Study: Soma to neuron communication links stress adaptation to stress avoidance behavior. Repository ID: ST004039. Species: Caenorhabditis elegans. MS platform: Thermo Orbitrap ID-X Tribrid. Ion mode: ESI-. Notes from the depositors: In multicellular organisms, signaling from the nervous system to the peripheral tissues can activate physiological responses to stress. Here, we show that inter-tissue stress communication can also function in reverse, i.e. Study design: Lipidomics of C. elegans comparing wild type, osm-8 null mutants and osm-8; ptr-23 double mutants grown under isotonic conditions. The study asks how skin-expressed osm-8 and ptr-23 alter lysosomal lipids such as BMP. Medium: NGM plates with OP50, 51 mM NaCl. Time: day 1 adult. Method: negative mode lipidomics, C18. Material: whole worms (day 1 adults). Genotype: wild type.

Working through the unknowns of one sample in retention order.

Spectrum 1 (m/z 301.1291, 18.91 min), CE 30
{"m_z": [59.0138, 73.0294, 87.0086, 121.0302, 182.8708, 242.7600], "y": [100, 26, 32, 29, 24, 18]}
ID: Fragments: 121.0302 C7H5O2-, 87.0086 C3H3O3-, 73.0294 C3H5O2-, 59.0138 C2H3O2-. Ion formula probably C14H21O7-. (p = 0.68) The spectrum may be mixed.

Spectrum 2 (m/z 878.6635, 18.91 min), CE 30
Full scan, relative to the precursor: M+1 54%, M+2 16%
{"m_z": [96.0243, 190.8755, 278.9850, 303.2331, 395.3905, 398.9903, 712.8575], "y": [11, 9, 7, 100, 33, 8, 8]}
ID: A weak lead: PE 46:4, C51H94NO8P, [M-H]-. (p = 0.55)

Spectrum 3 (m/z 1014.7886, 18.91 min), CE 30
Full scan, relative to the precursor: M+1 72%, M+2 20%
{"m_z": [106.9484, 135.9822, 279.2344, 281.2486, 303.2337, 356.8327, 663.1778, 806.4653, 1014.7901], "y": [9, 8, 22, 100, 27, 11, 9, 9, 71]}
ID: Main product ions: 303.2337 C20H31O2-, 281.2486 C18H33O2-. Ion formula C61H109NO8P-; adduct and structure open. (p = 0.92)

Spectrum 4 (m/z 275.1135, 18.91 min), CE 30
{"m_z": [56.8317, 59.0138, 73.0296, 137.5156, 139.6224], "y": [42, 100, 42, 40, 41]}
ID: Assigned ions: 73.0296 C3H5O2-, 59.0138 C2H3O2-. Ion formula C12H19O7-; adduct and structure open. (p = 0.94) The spectrum may be mixed.

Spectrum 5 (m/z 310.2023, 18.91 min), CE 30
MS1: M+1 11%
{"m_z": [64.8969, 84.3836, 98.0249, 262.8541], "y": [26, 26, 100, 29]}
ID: Ion formula probably C17H28NO4-. This scan alone may not settle the call. (p = 0.74)

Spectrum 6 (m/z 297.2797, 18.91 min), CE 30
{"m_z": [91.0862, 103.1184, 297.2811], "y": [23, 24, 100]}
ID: Ion formula C19H37O2-; adduct and structure open. This scan alone may not settle the call. The spectrum may be mixed.

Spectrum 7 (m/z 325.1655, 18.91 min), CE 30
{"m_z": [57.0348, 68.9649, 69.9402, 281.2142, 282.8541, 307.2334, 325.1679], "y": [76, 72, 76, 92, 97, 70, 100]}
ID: Ion formula probably C17H25O6-. This ion alone may not settle the call. The spectrum may be mixed.

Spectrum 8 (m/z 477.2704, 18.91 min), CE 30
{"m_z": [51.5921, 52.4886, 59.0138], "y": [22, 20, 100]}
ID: Ion formula probably C23H41O10-. This ion alone may not settle the call. (p = 0.82) The spectrum may be mixed.
